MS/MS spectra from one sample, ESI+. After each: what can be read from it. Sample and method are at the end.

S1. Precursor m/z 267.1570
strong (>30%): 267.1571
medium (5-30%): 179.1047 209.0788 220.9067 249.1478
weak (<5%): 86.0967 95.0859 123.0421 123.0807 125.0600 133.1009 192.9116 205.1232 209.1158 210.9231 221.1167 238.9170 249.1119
Ion formula probably C13H24NaO4+. This spectrum alone may not be enough to confirm it. (p = 0.63). It comes off at 509 s.
Assigned peaks: 95.0859 = C7H11+ | 123.0421 = C5H8NaO2+ | 123.0807 = C8H11O+ | 125.0600 = C7H9O2+ | 133.1009 = C10H13+ | 179.1047 = C9H16NaO2+ | 209.0788 = C9H14NaO4+ | 209.1158 = C10H18NaO3+ | 249.1478 = C13H22NaO3+ | 267.1571 = C13H24NaO4+ precursor

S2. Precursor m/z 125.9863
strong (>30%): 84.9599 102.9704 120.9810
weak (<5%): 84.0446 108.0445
Reads as calcium adduct ion (CaC3H4NO2+). (p = 0.65). It comes off at 498 s.

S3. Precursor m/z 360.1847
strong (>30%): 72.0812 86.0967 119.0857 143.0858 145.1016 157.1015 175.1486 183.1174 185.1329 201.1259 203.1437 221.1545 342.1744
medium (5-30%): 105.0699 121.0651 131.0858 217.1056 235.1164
Ion formula probably C17H30NO5S+. (p = 0.50). It comes off at 472 s.
Assigned peaks: 72.0812 = C4H10N+ | 86.0967 = C5H12N+ | 105.0699 = C8H9+ | 119.0857 = C9H11+ | 121.0651 = C8H9O+ | 131.0858 = C10H11+ | 143.0858 = C11H11+ | 145.1016 = C11H13+ | 157.1015 = C12H13+ | 175.1486 = C13H19+ | 183.1174 = C14H15+ | 185.1329 = C14H17+ | 203.1437 = C14H19O+ | 217.1056 = C14H17S+ | 221.1545 = C14H21O2+ | 235.1164 = C14H19OS+ | 342.1744 = C17H28NO4S+

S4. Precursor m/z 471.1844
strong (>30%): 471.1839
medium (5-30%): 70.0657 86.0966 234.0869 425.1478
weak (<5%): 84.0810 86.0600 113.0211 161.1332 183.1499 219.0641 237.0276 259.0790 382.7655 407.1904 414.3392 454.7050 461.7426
Low-mass fragments fit 161.1332 C12H17+, 86.0966 C5H12N+, 86.0600 C4H8NO+, 84.0810 C5H10N+, 70.0657 C4H8N+. Possible markers: 86.0966 (leucine or isoleucine immonium), 70.0657 (proline immonium). It comes off at 491 s.

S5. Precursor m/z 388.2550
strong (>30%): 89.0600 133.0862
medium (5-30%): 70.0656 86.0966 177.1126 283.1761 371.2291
Likely Octaethylene glycol, OCCOCCOCCOCCOCCOCCOCCOCCO (C16H34O9, [M+NH4]+). Class: Organooxygen compounds. (p = 0.90). It comes off at 487 s.
Assigned peaks: 89.0600 = C4H9O2+ | 133.0862 = C6H13O3+ | 177.1126 = C8H17O4+ | 283.1761 = C12H27O7+ | 371.2291 = C16H35O9+
Ranked candidates for C16H34O9 [M+NH4]+: Octaethylene glycol, OCCOCCOCCOCCOCCOCCOCCOCCO, p=90% | other, p=10%

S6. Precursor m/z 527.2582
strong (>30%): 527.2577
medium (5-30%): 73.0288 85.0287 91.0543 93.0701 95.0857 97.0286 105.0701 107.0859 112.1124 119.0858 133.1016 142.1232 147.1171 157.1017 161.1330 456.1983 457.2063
Low-mass fragments fit 161.1330 C12H17+, 157.1017 C12H13+, 147.1171 C11H15+, 142.1232 C8H16NO+, 133.1016 C10H13+, 119.0858 C9H11+, 112.1124 C7H14N+, 107.0859 C8H11+, 105.0701 C8H9+, 97.0286 C5H5O2+, 95.0857 C7H11+, 93.0701 C7H9+, 91.0543 C7H7+, 85.0287 C4H5O2+, 73.0288 C3H5O2+. Possible markers: 91.0543 (benzyl or tropylium). Tentative formulas, best first: C29H39N2O5S+ 0.24. It comes off at 502 s.

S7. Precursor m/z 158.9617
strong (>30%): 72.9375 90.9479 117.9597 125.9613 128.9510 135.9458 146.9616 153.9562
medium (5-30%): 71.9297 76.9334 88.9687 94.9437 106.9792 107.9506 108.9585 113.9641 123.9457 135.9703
Likely inorganic or metal-containing ion. (p = 0.80). It comes off at 508 s.

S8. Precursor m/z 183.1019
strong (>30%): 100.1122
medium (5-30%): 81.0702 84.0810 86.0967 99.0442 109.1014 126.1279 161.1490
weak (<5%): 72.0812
Low-mass fragments fit 109.1014 C8H13+, 99.0442 C5H7O2+, 81.0702 C6H9+. It comes off at 484 s.

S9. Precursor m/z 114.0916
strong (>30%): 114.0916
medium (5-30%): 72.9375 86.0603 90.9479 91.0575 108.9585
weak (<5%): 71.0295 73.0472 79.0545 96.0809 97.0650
Ion formula probably C6H12NO+. It comes off at 490 s.

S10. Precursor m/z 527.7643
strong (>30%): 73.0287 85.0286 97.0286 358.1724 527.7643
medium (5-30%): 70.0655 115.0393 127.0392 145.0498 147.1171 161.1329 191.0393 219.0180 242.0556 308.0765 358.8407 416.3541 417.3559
Low-mass fragments fit 161.1329 C12H17+, 147.1171 C11H15+, 127.0392 C6H7O3+, 115.0393 C5H7O3+, 97.0286 C5H5O2+, 85.0286 C4H5O2+, 73.0287 C3H5O2+, 70.0655 C4H8N+. Possible markers: 70.0655 (proline immonium). It comes off at 514 s.

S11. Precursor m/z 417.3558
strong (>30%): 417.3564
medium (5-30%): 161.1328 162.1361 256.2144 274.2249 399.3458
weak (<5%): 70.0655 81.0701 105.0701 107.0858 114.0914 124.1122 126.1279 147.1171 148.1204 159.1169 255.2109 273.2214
The ion is C27H46NO2+. What was isolated is the M+1 isotope of that ion. (p = 0.98). It comes off at 514 s.

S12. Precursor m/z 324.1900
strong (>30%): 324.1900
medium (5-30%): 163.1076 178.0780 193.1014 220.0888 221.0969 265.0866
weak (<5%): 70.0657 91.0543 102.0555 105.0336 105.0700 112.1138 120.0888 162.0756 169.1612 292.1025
The ion is C14H27N3NaO4+. Another ion of the same compound would help confirm this. It comes off at 489 s.

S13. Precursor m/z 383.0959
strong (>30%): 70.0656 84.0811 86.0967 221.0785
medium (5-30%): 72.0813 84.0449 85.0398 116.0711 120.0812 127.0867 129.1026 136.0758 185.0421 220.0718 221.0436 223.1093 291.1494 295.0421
Mass differences fit C6H10O5 to 221.0436. Low-mass fragments fit 129.1026 C6H13N2O+, 120.0812 C8H10N+, 116.0711 C5H10NO2+, 86.0967 C5H12N+, 85.0398 C3H5N2O+, 84.0811 C5H10N+, 84.0449 C4H6NO+, 72.0813 C4H10N+, 70.0656 C4H8N+. Possible markers: 120.0812 (phenylalanine immonium), 86.0967 (leucine or isoleucine immonium), 84.0811 (lysine or pipecolate immonium). It comes off at 471 s.

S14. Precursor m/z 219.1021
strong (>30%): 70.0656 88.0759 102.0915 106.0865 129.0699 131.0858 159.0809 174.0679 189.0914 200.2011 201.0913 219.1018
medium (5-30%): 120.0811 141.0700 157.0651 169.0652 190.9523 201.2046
Mass differences fit H2O to 201.0913, CH2O to 189.0914, C2H4O2 to 159.0809. Low-mass fragments fit 141.0700 C11H9+, 131.0858 C10H11+, 129.0699 C10H9+, 102.0915 C5H12NO+, 88.0759 C4H10NO+, 70.0656 C4H8N+. Possible markers: 70.0656 (proline immonium). It comes off at 508 s.

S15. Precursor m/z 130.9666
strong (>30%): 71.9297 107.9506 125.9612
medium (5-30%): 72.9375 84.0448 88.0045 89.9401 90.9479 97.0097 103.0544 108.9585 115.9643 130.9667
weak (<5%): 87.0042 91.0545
Likely inorganic or metal-containing ion. (p = 0.80). It comes off at 510 s.

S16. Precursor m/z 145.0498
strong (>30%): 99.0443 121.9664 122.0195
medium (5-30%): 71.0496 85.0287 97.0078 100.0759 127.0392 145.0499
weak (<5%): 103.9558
The ion is C6H9O4+. Much of the strong signal is not assigned to this ion. It comes off at 471 s.

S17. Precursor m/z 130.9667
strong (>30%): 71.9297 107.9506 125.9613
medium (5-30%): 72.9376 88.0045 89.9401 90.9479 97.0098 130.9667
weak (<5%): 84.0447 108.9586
Likely inorganic or metal-containing ion. (p = 0.80). It comes off at 488 s.

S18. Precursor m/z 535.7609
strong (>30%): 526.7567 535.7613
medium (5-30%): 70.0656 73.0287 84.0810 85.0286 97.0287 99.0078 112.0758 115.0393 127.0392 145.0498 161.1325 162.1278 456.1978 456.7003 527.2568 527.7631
Low-mass fragments fit 162.1278 C11H16N+, 161.1325 C12H17+, 127.0392 C6H7O3+, 115.0393 C5H7O3+, 112.0758 C6H10NO+, 99.0078 C4H3O3+, 97.0287 C5H5O2+, 85.0286 C4H5O2+, 84.0810 C5H10N+, 73.0287 C3H5O2+, 70.0656 C4H8N+. Possible markers: 84.0810 (lysine or pipecolate immonium), 70.0656 (proline immonium). It comes off at 499 s.

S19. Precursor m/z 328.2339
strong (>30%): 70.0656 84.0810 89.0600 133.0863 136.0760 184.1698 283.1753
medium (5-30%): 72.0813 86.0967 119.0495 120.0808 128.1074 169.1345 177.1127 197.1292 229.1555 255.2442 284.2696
Ion formula probably C14H34NO7+. Class: Organooxygen compounds. This scan alone may not settle the call. (p = 0.86). It comes off at 474 s.
Assigned peaks: 89.0600 = C4H9O2+ | 119.0495 = C8H7O+ | 133.0863 = C6H13O3+ | 177.1127 = C8H17O4+ | 184.1698 = C11H22NO+ | 283.1753 = C12H27O7+

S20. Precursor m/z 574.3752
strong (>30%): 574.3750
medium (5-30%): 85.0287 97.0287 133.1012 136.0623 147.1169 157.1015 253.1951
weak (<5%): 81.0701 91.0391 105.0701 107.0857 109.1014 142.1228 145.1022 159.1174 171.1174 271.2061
Likely formula C33H51NO7 ([M+H]+, ion C33H52NO7+). Class: Steroids and steroid derivatives. (p = 0.90). It comes off at 504 s.
Assigned peaks: 81.0701 = C6H9+ | 85.0287 = C4H5O2+ | 91.0391 = C3H7O3+ | 97.0287 = C5H5O2+ | 105.0701 = C8H9+ | 107.0857 = C8H11+ | 109.1014 = C8H13+ | 133.1012 = C10H13+ | 142.1228 = C8H16NO+ | 145.1022 = C11H13+ | 147.1169 = C11H15+ | 157.1015 = C12H13+ | 159.1174 = C12H15+ | 171.1174 = C13H15+ | 253.1951 = C19H25+ | 271.2061 = C19H27O+ | 574.3750 = C33H52NO7+ precursor

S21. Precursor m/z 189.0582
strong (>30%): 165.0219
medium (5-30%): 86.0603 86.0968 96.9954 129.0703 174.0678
Unassigned. It comes off at 479 s.

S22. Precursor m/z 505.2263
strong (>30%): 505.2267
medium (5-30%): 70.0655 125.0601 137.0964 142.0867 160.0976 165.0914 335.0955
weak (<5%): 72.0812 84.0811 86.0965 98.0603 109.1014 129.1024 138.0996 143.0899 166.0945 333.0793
Low-mass fragments fit 160.0976 C7H14NO3+, 142.0867 C7H12NO2+, 137.0964 C9H13O+, 129.1024 C6H13N2O+, 125.0601 C7H9O2+, 109.1014 C8H13+, 98.0603 C5H8NO+, 86.0965 C5H12N+, 84.0811 C5H10N+, 72.0812 C4H10N+, 70.0655 C4H8N+. Possible markers: 86.0965 (leucine or isoleucine immonium), 70.0655 (proline immonium). It comes off at 475 s.

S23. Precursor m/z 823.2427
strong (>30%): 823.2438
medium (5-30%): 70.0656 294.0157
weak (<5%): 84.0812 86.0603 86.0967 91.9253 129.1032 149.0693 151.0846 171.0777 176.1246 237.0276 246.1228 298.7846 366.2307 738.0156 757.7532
Low-mass fragments fit 129.1032 C6H13N2O+, 86.0967 C5H12N+, 86.0603 C4H8NO+, 84.0812 C5H10N+, 70.0656 C4H8N+. Possible markers: 86.0967 (leucine or isoleucine immonium), 70.0656 (proline immonium). It comes off at 475 s.

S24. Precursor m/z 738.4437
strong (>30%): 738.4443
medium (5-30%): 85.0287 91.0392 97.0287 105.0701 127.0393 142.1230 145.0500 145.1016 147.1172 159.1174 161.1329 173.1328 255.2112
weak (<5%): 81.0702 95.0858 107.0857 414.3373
Likely formula C39H63NO12 ([M+H]+, ion C39H64NO12+). Class: Steroids and steroid derivatives. (p = 0.77). It comes off at 505 s.
Assigned peaks: 81.0702 = C6H9+ | 85.0287 = C4H5O2+ | 91.0392 = C3H7O3+ | 95.0858 = C7H11+ | 97.0287 = C5H5O2+ | 105.0701 = C8H9+ | 107.0857 = C8H11+ | 127.0393 = C6H7O3+ | 142.1230 = C8H16NO+ | 145.0500 = C6H9O4+ | 145.1016 = C11H13+ | 147.1172 = C11H15+ | 159.1174 = C12H15+ | 161.1329 = C12H17+ | 173.1328 = C13H17+ | 255.2112 = C19H27+ | 414.3373 = C27H44NO2+ | 738.4443 = C39H64NO12+ precursor

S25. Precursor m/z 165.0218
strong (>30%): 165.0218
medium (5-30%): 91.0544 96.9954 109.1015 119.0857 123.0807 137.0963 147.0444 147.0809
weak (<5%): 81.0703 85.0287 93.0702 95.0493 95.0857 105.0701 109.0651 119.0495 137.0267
Mass differences fit CO to 137.0267. Low-mass fragments fit 85.0287 C4H5O2+. It comes off at 488 s.

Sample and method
Acquired on: Q Exactive
Run type: pooled QC
Method: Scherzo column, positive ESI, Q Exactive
Dataset: Tomato Endophyte Positive Mode
Accession: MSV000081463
